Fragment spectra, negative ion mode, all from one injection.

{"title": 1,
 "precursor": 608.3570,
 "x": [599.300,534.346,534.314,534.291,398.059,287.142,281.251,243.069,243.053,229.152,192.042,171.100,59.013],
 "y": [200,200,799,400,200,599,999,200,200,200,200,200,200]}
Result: Tentative composition C29H55NO10P-. This scan alone may not settle the call. RT = 2.6 min

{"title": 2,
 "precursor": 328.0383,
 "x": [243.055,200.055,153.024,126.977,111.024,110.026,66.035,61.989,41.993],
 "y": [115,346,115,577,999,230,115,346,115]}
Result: Small ions: 110.026 C5H4NO2-, 66.035 C4H4N-. No confident formula. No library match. RT = 2.6 min

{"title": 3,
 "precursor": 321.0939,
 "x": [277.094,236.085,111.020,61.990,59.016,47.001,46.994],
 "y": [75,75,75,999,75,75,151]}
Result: The ion is C12H21N2O4S2-. This scan alone may not settle the call. Some main peaks are unassigned, so the spectrum may be mixed. RT = 2.7 min

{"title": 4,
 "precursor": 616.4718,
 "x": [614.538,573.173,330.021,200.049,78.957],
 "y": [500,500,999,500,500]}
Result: Tentative composition C34H67NO6P-. The spectrum may be mixed. RT = 2.7 min

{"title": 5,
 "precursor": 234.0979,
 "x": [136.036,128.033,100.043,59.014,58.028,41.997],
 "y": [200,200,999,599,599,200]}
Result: Tentative composition C9H16NO6-. This scan alone may not settle the call. Some main peaks are unassigned, so the spectrum may be mixed. RT = 2.7 min

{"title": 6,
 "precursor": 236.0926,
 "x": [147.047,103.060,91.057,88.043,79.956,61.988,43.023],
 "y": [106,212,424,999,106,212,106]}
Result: The ion is C12H14NO4-. This scan alone may not settle the call. Some main peaks are unassigned, so the spectrum may be mixed. RT = 2.7 min

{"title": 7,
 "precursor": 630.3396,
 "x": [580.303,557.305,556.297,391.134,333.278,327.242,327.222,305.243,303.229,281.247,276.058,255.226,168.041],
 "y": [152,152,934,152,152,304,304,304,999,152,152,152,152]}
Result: Tentative composition C29H54NNaO10P-. This ion alone may not settle the call. RT = 2.7 min.
Peak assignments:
  556.297 C26H48NNaO8P-
  305.243 C18H34NaO2-
  303.229 C18H32NaO2-

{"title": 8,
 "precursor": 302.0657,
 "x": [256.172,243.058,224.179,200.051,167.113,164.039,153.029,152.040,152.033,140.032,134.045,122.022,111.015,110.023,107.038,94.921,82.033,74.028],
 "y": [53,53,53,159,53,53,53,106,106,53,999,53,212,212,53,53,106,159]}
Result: [M+Cl]- of C10H13N5O4; probably Adenosine, Nc1ncnc2c1ncn2C1OC(CO)C(O)C1O or a near isomer. This ion alone may not settle the call. RT = 2.7 min.
Peak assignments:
  153.029 C6H5N2O3-
  134.045 C4H8NO4-
  107.038 C3H8ClN2-

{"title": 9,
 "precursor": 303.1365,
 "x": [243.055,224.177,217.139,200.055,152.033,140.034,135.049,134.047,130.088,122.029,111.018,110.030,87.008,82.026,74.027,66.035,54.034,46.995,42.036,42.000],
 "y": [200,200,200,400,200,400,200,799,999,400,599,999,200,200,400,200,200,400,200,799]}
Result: Small ions: 87.008 C3H3O3-, 66.035 C4H4N-, 54.034 C3H4N-. No confident formula. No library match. The spectrum may be mixed. RT = 2.7 min

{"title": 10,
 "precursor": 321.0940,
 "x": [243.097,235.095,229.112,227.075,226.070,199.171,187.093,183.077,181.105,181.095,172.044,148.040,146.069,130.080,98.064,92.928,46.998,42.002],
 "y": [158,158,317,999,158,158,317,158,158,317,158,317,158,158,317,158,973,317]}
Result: Tentatively CSCCC(NC(=O)C(CCSC)NC(C)=O)C(=O)O or a related isomer (C12H22N2O4S2, [M-H]-). RT = 2.7 min.
Chance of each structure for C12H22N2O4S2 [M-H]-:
  CSCCC(NC(=O)C(CCSC)NC(C)=O)C(=O)O (0.66)
  none of these (0.34)
Peak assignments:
  235.095 C9H19N2OS2-
  227.075 C11H15O3S-
  183.077 C8H11N2O3-
  181.105 C11H17S-
  172.044 C7H10NO2S-
  148.040 C8H6NO2-

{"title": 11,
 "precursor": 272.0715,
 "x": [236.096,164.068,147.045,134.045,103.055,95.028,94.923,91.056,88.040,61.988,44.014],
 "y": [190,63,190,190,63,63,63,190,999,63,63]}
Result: Ranked ion formulas (unconfirmed): C10H14N3O4S- (score 0.89, explains 84%). The first would be C10H15N3O4S as [M-H]-. Under C10H14N3O4S-: fragment formulas: 164.068 C4H10N3O4-, 147.045 C9H7O2-, 134.045 C4H8NO4-, 103.055 C8H7-, 91.056 C7H7-, 88.040 C3H6NO2-, 44.014 CH2NO-. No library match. RT = 2.7 min

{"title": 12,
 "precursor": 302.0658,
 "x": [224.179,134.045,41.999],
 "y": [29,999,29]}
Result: Likely Adenosine, Nc1ncnc2c1ncn2C1OC(CO)C(O)C1O (C10H13N5O4, [M+Cl]-). RT = 2.7 min.
Chance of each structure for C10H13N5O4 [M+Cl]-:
  Adenosine, Nc1ncnc2c1ncn2C1OC(CO)C(O)C1O (0.82)
  none of these (0.18)
Peak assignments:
  134.045 C4H8NO4-

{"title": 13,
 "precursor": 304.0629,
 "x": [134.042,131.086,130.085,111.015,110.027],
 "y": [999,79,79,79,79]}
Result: The ion is C10H13ClN5O4-. What was isolated is the M+2 isotope of that ion. RT = 2.7 min

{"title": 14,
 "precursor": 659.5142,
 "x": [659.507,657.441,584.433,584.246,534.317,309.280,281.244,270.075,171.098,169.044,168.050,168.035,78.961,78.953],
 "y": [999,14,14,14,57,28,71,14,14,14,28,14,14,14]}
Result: Tentative composition C36H72N2O6P-. RT = 2.7 min

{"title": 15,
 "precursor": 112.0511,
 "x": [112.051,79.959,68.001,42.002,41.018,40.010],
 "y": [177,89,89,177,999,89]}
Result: The ion is C4H6N3O-. This scan alone may not settle the call. Some main peaks are unassigned, so the spectrum may be mixed. RT = 2.8 min

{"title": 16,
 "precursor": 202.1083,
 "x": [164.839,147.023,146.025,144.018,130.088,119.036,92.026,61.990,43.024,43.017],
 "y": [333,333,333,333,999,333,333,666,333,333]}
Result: Tentative composition C9H16NO4-. Some main peaks are unassigned, so the spectrum may be mixed. RT = 2.8 min

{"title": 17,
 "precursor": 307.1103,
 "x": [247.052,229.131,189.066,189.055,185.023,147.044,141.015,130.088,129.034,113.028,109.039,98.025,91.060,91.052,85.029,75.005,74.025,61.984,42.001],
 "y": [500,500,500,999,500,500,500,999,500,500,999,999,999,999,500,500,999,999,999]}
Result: The ion is C15H19N2O3S-. This scan alone may not settle the call. RT = 2.8 min.
Peak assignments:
  189.066 C10H9N2O2-
  189.055 C11H9O3-
  130.088 C6H12NO2-
  129.034 C9H5O-
  98.025 C4H4NO2-
  91.052 C2H7N2O2-
  85.029 C4H5O2-
  74.025 C2H4NO2-

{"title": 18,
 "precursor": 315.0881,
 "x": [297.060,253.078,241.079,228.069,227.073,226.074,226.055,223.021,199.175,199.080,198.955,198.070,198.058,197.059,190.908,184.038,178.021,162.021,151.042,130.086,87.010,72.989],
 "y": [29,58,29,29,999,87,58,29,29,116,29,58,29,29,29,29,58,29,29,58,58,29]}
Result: Tentative composition C17H15O6-. This scan alone may not settle the call. RT = 2.8 min.
Peak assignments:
  227.073 C14H11O3-
  87.010 C3H3O3-

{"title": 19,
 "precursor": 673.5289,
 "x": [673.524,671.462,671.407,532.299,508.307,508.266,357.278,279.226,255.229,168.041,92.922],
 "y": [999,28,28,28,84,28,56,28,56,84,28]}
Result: Tentative composition C37H74N2O6P-. This scan alone may not settle the call. RT = 2.8 min

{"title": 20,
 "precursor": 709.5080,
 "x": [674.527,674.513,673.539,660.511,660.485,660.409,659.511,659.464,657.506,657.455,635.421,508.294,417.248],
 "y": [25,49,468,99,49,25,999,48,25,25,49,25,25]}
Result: Tentative composition C37H75ClN2O6P-. This ion alone may not settle the call. RT = 2.8 min.
Peak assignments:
  659.464 C36H69ClN2O4P-
  635.421 C34H65ClO6P-

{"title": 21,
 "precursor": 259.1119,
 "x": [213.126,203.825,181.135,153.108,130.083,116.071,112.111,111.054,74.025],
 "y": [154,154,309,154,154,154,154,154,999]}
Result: Small ions: 116.071 C5H10NO2-, 74.025 C2H4NO2-. Ranked ion formulas (unconfirmed): C11H19N2O3S- (score 0.13, explains 54%). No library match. RT = 2.8 min

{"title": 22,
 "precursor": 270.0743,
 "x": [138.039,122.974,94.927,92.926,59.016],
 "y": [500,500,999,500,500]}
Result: Tentative composition C9H17ClNO6-. This ion alone may not settle the call. Some main peaks are unassigned, so the spectrum may be mixed. RT = 2.8 min

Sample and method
Organism or sample type: Homo sapiens
Mass spectrometer: ABI Sciex 6600 TripleTOF
Strain: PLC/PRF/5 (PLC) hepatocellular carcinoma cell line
Material: Cultured cells
Genotype: wild type
Sample: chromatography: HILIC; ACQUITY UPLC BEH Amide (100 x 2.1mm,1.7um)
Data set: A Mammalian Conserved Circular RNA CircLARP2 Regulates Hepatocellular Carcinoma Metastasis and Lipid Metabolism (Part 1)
